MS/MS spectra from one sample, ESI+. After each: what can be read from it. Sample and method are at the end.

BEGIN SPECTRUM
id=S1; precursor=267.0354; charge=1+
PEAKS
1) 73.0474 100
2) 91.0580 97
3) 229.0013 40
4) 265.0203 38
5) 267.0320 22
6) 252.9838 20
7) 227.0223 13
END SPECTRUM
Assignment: Probably not a sample metabolite as such: iron adduct ion, FeC8H19O4S+. This scan alone may not settle the call. Observed at 918 s.

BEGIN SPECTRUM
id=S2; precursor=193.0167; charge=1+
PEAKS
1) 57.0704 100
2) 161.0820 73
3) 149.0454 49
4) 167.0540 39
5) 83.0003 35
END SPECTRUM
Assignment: Reads as siloxane background ion. This scan alone may not settle the call. Observed at 913 s.

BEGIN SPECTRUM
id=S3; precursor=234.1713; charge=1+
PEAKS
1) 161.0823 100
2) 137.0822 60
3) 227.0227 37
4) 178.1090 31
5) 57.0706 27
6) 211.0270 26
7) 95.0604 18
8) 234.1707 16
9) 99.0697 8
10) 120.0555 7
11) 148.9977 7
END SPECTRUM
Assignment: Likely formula C12H19N5 ([M+H]+, ion C12H20N5+). Observed at 911 s.
Annotated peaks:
  57.0706 C4H9+
  95.0604 C5H7N2+
  120.0555 C6H6N3+
  137.0822 C6H9N4+
  161.0823 C8H9N4+
  178.1090 C8H12N5+
  234.1707 C12H20N5+ precursor

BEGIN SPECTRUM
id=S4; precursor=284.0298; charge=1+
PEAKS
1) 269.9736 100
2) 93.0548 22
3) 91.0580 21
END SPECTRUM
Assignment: Reads as inorganic or metal-containing ion. This scan alone may not settle the call. Observed at 909 s.

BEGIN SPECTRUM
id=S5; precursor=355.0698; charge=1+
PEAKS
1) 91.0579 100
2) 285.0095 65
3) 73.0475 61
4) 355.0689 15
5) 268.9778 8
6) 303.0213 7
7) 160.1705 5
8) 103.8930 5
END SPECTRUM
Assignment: Reads as siloxane background ion. Observed at 914 s.

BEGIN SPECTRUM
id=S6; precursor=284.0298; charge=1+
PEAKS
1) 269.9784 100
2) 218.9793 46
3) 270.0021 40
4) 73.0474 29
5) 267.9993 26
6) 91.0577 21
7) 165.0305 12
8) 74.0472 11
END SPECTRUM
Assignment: Reads as inorganic or metal-containing ion. This scan alone may not settle the call. Observed at 919 s.

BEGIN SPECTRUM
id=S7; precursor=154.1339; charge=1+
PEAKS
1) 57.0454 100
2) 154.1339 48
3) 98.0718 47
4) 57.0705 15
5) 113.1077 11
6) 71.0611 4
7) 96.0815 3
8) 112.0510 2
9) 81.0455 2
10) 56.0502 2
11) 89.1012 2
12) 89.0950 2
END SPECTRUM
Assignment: Likely formula C8H15N3 ([M+H]+, ion C8H16N3+). Observed at 917 s.
Annotated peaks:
  57.0454 C2H5N2+
  57.0705 C4H9+
  71.0611 C3H7N2+
  98.0718 C4H8N3+
  113.1077 C6H13N2+
  154.1339 C8H16N3+ precursor

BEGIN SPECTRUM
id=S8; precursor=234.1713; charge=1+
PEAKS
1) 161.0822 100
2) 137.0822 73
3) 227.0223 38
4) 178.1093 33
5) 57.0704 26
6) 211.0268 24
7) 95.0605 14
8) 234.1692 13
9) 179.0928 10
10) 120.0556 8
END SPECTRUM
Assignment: Likely formula C12H19N5 ([M+H]+, ion C12H20N5+). Observed at 922 s.
Annotated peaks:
  57.0704 C4H9+
  95.0605 C5H7N2+
  120.0556 C6H6N3+
  137.0822 C6H9N4+
  161.0822 C8H9N4+
  178.1093 C8H12N5+

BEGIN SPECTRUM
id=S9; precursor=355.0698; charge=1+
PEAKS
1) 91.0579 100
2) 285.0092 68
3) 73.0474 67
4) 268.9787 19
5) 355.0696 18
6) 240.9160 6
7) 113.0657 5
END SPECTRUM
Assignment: Reads as siloxane background ion. Observed at 919 s.

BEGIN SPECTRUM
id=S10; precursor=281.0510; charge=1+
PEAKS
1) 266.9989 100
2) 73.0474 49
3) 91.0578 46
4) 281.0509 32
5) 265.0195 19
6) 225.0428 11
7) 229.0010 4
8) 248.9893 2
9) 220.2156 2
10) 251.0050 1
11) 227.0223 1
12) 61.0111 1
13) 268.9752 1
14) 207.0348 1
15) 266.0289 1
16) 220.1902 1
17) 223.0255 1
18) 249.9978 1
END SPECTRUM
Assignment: Reads as siloxane background ion. Observed at 909 s.

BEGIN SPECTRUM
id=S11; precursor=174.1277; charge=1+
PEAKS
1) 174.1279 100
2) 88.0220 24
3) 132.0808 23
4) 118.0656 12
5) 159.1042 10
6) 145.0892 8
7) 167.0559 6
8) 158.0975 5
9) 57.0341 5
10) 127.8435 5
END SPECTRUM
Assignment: Likely 2,2,4-Trimethyl-1,2-dihydroquinoline, CC1=CC(C)(C)Nc2ccccc21 (C12H15N, [M+H]+). Observed at 918 s.
Chance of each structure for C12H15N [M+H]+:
  2,2,4-Trimethyl-1,2-dihydroquinoline, CC1=CC(C)(C)Nc2ccccc21 71%
  not listed 29%
Annotated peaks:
  118.0656 C8H8N+
  132.0808 C9H10N+
  145.0892 C10H11N+•
  158.0975 C11H12N+
  159.1042 C11H13N+•
  174.1279 C12H16N+ precursor

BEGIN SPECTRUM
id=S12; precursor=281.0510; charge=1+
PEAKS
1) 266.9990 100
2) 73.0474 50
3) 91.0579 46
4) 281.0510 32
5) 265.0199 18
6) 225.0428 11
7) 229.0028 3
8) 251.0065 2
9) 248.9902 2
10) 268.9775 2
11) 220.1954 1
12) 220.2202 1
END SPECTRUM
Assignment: Reads as siloxane background ion. Observed at 915 s.

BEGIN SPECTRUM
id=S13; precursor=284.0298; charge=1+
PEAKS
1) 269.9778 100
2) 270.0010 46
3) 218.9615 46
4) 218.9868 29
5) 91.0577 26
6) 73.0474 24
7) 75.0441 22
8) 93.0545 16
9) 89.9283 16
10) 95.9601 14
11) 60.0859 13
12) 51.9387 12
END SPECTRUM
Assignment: Reads as inorganic or metal-containing ion. This scan alone may not settle the call. Observed at 914 s.

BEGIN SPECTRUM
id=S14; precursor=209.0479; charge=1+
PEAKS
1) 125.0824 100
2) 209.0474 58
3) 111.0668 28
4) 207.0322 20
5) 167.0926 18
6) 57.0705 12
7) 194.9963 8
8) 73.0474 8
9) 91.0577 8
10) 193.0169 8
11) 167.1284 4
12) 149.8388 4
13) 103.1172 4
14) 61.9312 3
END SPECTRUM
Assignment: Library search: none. No confident formula. Low-mass fragments fit 111.0668 C4H7N4+, 57.0705 C4H9+. Observed at 911 s.

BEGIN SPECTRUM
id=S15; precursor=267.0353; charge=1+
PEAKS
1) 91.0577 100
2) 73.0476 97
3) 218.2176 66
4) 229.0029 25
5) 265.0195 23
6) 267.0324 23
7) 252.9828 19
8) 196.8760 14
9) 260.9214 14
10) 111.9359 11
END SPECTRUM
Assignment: Probably not a sample metabolite as such: iron adduct ion, FeC8H19O4S+. This scan alone may not settle the call. Observed at 912 s.

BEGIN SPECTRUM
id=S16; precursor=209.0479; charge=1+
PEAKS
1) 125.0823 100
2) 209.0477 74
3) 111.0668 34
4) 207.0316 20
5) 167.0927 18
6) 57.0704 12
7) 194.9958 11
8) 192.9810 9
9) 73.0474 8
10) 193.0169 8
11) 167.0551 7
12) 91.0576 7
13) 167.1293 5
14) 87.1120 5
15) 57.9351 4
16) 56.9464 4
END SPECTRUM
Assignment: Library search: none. No confident formula. Low-mass fragments fit 111.0668 C4H7N4+, 57.0704 C4H9+. Observed at 922 s.

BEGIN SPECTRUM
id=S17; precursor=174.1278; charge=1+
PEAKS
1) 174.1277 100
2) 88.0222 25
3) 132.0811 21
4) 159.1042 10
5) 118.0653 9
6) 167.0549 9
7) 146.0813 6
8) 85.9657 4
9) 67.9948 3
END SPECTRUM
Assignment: Tentatively 2,2,4-Trimethyl-1,2-dihydroquinoline, CC1=CC(C)(C)Nc2ccccc21 (C12H15N, [M+H]+). Observed at 913 s.

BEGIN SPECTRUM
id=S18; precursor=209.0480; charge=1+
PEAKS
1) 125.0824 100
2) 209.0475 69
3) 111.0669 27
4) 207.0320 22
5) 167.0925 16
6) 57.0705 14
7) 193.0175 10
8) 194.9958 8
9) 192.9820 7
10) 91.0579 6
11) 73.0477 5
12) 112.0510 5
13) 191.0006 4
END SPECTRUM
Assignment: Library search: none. No confident formula. Low-mass fragments fit 111.0669 C4H7N4+. Observed at 917 s.

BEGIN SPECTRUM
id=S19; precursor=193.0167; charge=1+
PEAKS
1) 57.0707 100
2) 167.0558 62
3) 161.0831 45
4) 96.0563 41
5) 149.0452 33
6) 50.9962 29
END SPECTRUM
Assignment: Reads as siloxane background ion. This scan alone may not settle the call. Observed at 918 s.

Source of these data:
Source given for the study: environmental samples
Mass spectrometer: Q Exactive
Preparation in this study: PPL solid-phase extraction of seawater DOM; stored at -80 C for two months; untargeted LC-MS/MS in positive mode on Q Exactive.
Setting: CTD cast seawater
Material: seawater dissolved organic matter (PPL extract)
Method: LC-MS/MS positive mode, Q Exactive
Data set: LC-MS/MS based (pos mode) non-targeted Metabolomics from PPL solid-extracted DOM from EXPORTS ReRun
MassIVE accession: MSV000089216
